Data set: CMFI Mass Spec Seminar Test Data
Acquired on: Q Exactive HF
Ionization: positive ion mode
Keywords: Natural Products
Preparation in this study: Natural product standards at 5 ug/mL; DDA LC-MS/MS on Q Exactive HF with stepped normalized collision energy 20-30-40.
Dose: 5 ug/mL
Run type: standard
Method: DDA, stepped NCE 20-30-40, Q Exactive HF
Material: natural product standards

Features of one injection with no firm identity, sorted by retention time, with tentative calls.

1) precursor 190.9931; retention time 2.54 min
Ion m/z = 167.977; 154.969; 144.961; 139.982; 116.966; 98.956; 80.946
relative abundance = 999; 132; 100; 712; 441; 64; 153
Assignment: Reads as inorganic or metal-containing ion. Confidence 0.80.

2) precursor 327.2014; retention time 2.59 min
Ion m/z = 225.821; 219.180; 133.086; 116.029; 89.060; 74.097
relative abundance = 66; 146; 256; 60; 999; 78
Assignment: [M+H]+ of C14H30O8; best candidate, uncertain: heptaethylene glycol, OCCOCCOCCOCCOCCOCCOCCO. Likely class: Organooxygen compounds. Confidence 0.64.
Peaks:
  89.060 = C4H9O2+
  133.086 = C6H13O3+ loss of C8H18O5
Ranked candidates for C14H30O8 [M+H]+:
  heptaethylene glycol, OCCOCCOCCOCCOCCOCCOCCO, p=64%
  none of these, p=36%

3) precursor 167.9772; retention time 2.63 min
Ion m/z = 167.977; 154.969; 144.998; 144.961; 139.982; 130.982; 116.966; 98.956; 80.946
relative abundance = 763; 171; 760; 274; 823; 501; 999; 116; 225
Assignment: Reads as inorganic or metal-containing ion. Confidence 0.80.
